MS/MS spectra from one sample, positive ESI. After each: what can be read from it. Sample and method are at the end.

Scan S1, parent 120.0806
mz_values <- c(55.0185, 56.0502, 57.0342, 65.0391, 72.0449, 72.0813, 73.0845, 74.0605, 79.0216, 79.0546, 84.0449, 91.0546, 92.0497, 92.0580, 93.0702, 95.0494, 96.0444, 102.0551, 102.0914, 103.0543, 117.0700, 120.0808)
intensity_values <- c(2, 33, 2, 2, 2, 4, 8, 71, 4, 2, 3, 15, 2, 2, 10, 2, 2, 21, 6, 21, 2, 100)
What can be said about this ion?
Ion formula C8H10N+; adduct and structure open. The spectrum may be mixed. Eluted at 13.5 min. Collision energy 30.

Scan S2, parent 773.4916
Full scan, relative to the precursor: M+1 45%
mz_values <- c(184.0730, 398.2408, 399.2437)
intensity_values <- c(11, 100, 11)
ion <- c("C10H11NNaO+", NA, NA)
What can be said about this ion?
[2M+Na]+ of C21H33N3O3; best candidate, uncertain: CC(C)(C)C(=O)Nc1cc(NC(=O)C(C)(C)C)cc(NC(=O)C(C)(C)C)c1. Likely class: Benzene and substituted derivatives. Another ion of the same compound would help confirm this. (p = 0.61). Eluted at 13.5 min. Collision energy 30.

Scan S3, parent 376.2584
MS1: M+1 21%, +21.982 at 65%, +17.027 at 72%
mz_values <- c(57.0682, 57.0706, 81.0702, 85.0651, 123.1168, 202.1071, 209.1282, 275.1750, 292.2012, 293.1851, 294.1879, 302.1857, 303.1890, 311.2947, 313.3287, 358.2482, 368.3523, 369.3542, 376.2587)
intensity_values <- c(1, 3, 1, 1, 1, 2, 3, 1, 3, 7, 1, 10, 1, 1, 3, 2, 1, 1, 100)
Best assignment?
Likely CC(C)(C)C(=O)Nc1cc(NC(=O)C(C)(C)C)cc(NC(=O)C(C)(C)C)c1 (C21H33N3O3, [M+H]+). Eluted at 13.5 min. Collision energy 30.

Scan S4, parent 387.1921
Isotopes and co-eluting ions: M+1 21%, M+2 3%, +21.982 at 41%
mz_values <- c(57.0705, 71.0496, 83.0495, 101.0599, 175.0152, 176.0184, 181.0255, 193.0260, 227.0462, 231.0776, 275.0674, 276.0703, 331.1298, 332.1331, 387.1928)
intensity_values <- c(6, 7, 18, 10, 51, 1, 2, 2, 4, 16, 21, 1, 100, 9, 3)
ion <- c("C4H9+", "C4H7O+", "C5H7O+", "C5H9O2+", NA, NA, NA, NA, NA, "C12H11N2O3+ (C9H16O2 lost)", "C13H11N2O5+ (C8H16 lost)", NA, "C17H19N2O5+ (C4H8 lost)", NA, "C21H27N2O5+ (precursor)")
Which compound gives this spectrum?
Tentative composition C21H27N2O5+. (p = 0.75). Eluted at 13.5 min. Collision energy 30.

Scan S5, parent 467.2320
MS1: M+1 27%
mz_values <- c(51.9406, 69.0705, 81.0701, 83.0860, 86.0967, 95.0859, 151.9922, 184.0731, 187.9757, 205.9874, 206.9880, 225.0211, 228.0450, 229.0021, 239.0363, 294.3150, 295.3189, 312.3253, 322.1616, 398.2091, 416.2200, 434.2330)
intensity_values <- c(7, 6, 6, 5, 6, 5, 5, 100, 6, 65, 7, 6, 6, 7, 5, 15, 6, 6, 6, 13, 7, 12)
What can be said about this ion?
Fragments with one fitting formula: 86.0967 C5H12N+, 81.0701 C6H9+, 69.0705 C5H9+. No confident formula. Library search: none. Eluted at 13.5 min. Collision energy 30.

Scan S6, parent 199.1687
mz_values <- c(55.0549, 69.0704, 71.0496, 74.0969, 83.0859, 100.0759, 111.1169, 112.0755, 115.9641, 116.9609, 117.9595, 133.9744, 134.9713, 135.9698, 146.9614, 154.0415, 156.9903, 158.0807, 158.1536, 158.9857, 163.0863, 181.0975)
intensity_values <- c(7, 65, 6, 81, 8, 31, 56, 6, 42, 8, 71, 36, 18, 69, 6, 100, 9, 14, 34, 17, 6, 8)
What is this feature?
Ion C12H23O2+, likely [M+H]+ of C12H22O2; structure open. Some main peaks are unassigned, so the spectrum may be mixed. The spectrum may be mixed. Eluted at 13.5 min. Collision energy 30.

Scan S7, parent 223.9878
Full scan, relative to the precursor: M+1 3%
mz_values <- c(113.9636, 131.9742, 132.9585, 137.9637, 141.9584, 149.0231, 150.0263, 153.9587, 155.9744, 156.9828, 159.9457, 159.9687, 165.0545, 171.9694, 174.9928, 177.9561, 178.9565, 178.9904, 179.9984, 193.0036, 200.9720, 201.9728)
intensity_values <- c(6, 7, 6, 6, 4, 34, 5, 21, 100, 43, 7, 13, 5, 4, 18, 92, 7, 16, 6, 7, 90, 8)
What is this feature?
Reads as inorganic or metal-containing ion. (p = 0.80). Eluted at 13.5 min. Collision energy 30.

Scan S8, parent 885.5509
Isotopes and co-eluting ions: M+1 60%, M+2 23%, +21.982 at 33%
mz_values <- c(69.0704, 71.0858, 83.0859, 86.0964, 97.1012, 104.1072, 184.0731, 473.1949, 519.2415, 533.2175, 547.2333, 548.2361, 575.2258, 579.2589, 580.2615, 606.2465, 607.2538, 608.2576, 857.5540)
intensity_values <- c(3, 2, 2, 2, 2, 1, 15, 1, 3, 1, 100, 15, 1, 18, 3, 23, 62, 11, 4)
ion <- c(NA, NA, NA, NA, NA, NA, "C9H12O4+•", NA, NA, NA, "C33H31N4O4+", NA, NA, "C34H35N4O5+", NA, "C35H34N4O6+•", "C35H35N4O6+", NA, NA)
Annotation?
Tentatively Pheophytin-b, C=Cc1c(C)c2cc3nc(c4c5[nH]c(cc6nc(cc1[nH]2)C(C=O)=C6CC)c(C)c5C(=O)C4C(=O)OC)C(CCC(=O)OCC=C(C)CCCC(C)CCCC(C)CCCC(C)C)C3C or a related isomer (C55H72N4O6, [M+H]+). Likely class: Tetrapyrroles and derivatives. (p = 0.65). Eluted at 13.5 min. Collision energy 30.
Chance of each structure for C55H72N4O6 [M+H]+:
- Pheophytin-b, C=Cc1c(C)c2cc3nc(c4c5[nH]c(cc6nc(cc1[nH]2)C(C=O)=C6CC)c(C)c5C(=O)C4C(=O)OC)C(CCC(=O)OCC=C(C)CCCC(C)CCCC(C)CCCC(C)C)C3C (65%)
- not listed (35%)

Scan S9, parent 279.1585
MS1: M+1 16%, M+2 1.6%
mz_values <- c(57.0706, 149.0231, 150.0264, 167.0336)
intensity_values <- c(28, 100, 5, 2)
ion <- c("C4H9+", "C8H5O3+ (C8H18O lost)", NA, NA)
What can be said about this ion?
Tentatively Dibutyl phthalate, CCCCOC(=O)c1ccccc1C(=O)OCCCC or a related isomer (C16H22O4, [M+H]+). Likely class: Benzene and substituted derivatives. (p = 0.55). Eluted at 13.5 min. Collision energy 30.
Chance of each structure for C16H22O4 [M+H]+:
- Dibutyl phthalate, CCCCOC(=O)c1ccccc1C(=O)OCCCC (55%)
- Diisobutyl phthalate, CC(C)COC(=O)c1ccccc1C(=O)OCC(C)C (11%)
- not listed (34%)

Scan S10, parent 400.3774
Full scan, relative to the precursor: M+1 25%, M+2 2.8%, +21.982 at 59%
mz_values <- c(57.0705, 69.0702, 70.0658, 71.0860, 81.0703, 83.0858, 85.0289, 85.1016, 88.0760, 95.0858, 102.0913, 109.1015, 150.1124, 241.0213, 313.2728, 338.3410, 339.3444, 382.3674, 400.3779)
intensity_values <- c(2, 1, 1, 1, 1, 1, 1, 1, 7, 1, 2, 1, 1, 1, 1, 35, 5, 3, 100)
ion <- c("C4H9+", NA, NA, "C5H11+", NA, NA, NA, NA, "C4H10NO+", "C7H11+", "C5H12NO+", NA, NA, NA, NA, "C22H44NO+ (C2H6O2 lost)", NA, "C24H48NO2+ (H2O lost)", "C24H50NO3+ (precursor)")
Identity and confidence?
Tentatively CCCCCCCCC=CCCCCCCCCN(CCO)CCOCCO or a related isomer (C24H49NO3, [M+H]+). (p = 0.69). Eluted at 13.5 min. Collision energy 30.
Chance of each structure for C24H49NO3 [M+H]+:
- CCCCCCCCC=CCCCCCCCCN(CCO)CCOCCO (69%)
- not listed (31%)

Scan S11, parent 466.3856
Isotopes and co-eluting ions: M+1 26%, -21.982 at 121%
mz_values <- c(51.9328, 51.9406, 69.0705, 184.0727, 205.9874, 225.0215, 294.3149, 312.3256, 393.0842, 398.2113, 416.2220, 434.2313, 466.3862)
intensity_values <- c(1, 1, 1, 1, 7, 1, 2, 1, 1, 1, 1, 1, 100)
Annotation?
Ion formula C26H53NNaO4+; adduct and structure open. Another ion of the same compound would help confirm this. Eluted at 13.5 min. Collision energy 30.

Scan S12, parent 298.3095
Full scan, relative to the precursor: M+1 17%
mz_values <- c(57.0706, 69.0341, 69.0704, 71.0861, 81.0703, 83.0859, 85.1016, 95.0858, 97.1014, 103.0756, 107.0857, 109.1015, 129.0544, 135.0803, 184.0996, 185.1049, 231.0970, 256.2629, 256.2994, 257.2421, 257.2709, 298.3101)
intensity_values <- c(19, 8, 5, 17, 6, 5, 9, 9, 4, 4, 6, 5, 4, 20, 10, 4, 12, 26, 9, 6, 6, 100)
ion <- c("C4H9+", "C4H5O+", "C5H9+", "C5H11+", "C6H9+", "C6H11+", "C6H13+", "C7H11+", "C7H13+", NA, "C8H11+ (C11H29NO lost)", "C8H13+ (C11H27NO lost)", NA, NA, NA, NA, NA, "C16H34NO+ (C3H6 lost)", "C17H38N+ (C2H2O lost)", NA, NA, "C19H40NO+ (precursor)")
Best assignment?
Tentative composition C19H40NO+. (p = 0.89). Eluted at 13.5 min. Collision energy 30.

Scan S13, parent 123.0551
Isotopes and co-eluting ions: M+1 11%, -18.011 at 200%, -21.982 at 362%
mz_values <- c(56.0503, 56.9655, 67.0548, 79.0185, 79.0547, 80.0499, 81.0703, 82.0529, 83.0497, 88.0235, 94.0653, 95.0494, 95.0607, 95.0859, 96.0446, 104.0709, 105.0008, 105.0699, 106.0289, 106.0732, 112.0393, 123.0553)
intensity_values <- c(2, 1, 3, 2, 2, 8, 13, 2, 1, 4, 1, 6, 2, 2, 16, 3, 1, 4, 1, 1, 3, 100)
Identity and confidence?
Tentatively Nicotinamide, NC(=O)c1cccnc1 or a related isomer (C6H6N2O, [M+H]+). Eluted at 13.6 min. Collision energy 30.

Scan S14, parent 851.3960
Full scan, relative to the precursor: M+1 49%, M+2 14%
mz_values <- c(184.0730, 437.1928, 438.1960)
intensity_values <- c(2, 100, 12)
ion <- c(NA, "C24H30NaO6+", NA)
Which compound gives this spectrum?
Tentative composition C48H60NaO12+. (p = 0.73). Eluted at 13.6 min. Collision energy 30.

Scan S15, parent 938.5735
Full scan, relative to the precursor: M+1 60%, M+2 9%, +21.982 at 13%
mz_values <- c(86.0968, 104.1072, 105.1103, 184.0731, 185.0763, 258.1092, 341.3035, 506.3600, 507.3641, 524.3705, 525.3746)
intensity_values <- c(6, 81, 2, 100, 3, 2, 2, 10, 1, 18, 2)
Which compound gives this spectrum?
Fragments with one fitting formula: 104.1072 C5H14NO+, 86.0968 C5H12N+. Commonly read as 104.1072 (choline), though other structures fit. No confident formula. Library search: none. Eluted at 13.6 min. Collision energy 30.

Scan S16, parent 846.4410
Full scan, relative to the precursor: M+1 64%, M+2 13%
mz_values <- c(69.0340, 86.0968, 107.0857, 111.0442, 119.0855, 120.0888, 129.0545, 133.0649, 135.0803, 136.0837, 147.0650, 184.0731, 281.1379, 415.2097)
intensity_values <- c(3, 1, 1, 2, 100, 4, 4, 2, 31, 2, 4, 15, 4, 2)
ion <- c(NA, NA, NA, NA, "C9H11+", NA, "C6H9O3+", NA, "C9H11O+", NA, NA, "C9H12O4+•", NA, NA)
Identity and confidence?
Tentative composition C48H64NO12+. Another ion of the same compound would help confirm this. (p = 0.70). Eluted at 13.6 min. Collision energy 30.

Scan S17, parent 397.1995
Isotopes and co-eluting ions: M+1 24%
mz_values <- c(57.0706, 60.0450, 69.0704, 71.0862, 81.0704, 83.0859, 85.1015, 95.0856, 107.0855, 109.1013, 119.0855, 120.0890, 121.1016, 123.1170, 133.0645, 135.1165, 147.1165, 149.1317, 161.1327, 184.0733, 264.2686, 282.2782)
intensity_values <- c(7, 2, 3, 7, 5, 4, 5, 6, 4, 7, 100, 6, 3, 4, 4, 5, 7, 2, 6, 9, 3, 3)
ion <- c("C4H9+", NA, NA, "C5H11+", "C6H9+", NA, "C6H13+", "C7H11+", NA, "C8H13+", "C9H11+", NA, NA, "C9H15+", NA, "C10H15+", "C11H15+", NA, "C12H17+", NA, NA, NA)
Identity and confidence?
Ion formula C24H29O5+; adduct and structure open. This scan alone may not settle the call. (p = 0.94). Eluted at 13.6 min. Collision energy 30.
Chance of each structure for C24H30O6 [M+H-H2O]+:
- Dimethyldibenzylidene sorbitol, Cc1ccc(C2OC3COC(c4ccc(C)c(C)c4)OC3C(C(O)CO)O2)cc1C (17%)
- Cc1ccc(C)c(C2OC3COC(c4cc(C)ccc4C)OC3C(C(O)CO)O2)c1 (6%)
- not listed (77%)

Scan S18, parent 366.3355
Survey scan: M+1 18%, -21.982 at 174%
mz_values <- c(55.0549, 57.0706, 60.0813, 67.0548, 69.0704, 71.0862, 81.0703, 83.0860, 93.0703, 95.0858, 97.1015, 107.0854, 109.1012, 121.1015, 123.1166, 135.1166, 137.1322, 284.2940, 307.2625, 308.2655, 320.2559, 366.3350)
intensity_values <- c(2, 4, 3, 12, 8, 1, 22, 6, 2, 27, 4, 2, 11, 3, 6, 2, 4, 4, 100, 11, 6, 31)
ion <- c(NA, "C4H9+", NA, "C5H7+", "C5H9+", NA, "C6H9+", "C6H11+", NA, "C7H11+", "C7H13+", NA, "C8H13+", NA, "C9H15+", NA, NA, NA, "C20H35O2+ (C3H9N lost)", NA, NA, "C23H44NO2+ (precursor)")
Best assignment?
A weak lead: FA 18:2 ester of choline, C23H44NO2, [M]+. (p = 0.65). Eluted at 13.6 min. Collision energy 30.

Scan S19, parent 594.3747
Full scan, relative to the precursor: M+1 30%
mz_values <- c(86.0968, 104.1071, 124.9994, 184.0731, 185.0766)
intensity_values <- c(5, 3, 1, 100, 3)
ion <- c("C5H12N+", NA, NA, "C5H15NO4P+", NA)
Which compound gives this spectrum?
A weak lead: PC 21:1;O, C29H56NO9P, [M+H]+. (p = 0.54). Eluted at 13.6 min. Collision energy 30.

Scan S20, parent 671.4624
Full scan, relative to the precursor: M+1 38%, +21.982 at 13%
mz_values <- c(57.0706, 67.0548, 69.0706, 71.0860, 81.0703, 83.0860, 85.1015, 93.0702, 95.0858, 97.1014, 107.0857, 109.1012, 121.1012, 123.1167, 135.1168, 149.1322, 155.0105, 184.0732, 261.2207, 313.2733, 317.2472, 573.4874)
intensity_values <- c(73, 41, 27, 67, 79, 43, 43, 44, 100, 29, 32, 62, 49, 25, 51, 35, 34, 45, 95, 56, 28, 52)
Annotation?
Precursor loses H3PO4 to 573.4874. Formula candidates: C37H68O8P+ 0.83. If right, neutral C37H67O8P, [M+H]+. Under C37H68O8P+: assigned ions: 573.4874 C37H65O4+, 317.2472 C21H33O2+, 313.2733 C19H37O3+, 261.2207 C18H29O+, 155.0105 C3H8O5P+, 149.1322 C11H17+, 135.1168 C10H15+, 123.1167 C9H15+, 121.1012 C9H13+, 109.1012 C8H13+, 107.0857 C8H11+, 97.1014 C7H13+, 95.0858 C7H11+, 93.0702 C7H9+, 85.1015 C6H13+, 83.0860 C6H11+, 81.0703 C6H9+, 71.0860 C5H11+, 69.0706 C5H9+, 67.0548 C5H7+, 57.0706 C4H9+. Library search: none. Eluted at 13.6 min. Collision energy 30.

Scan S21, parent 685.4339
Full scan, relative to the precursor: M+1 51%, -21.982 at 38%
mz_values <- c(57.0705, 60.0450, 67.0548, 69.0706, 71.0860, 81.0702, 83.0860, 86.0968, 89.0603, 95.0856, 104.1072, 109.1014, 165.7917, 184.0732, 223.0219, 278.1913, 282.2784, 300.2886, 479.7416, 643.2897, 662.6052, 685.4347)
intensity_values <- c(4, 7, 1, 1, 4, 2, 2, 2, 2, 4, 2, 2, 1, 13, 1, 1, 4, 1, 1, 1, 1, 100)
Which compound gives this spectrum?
Fragments with one fitting formula: 109.1014 C8H13+, 104.1072 C5H14NO+, 95.0856 C7H11+, 89.0603 C4H9O2+, 86.0968 C5H12N+, 83.0860 C6H11+, 81.0702 C6H9+, 71.0860 C5H11+, 67.0548 C5H7+, 60.0450 C2H6NO+, 57.0705 C4H9+. Commonly read as 104.1072 (choline), though other structures fit. No confident formula. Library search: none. Eluted at 13.6 min. Collision energy 30.

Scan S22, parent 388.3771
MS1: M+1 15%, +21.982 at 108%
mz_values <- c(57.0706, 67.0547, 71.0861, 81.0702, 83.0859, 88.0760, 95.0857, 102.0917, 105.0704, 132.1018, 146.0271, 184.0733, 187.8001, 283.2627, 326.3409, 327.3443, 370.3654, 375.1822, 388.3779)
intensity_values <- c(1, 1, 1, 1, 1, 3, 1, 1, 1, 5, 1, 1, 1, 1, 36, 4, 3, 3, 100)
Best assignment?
Ion C23H50NO3+, likely [M+H]+ of C23H49NO3; structure open. Eluted at 13.6 min. Collision energy 30.

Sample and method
Species: Mus musculus
MS platform: Thermo Q Exactive Orbitrap
Treatment: unilateral ischemia-reperfusion (UIR)
Time: day 21 after surgery
Strain: C57BL/6
Material: kidney
Method: positive mode
This injection: surgery: UIR
Title: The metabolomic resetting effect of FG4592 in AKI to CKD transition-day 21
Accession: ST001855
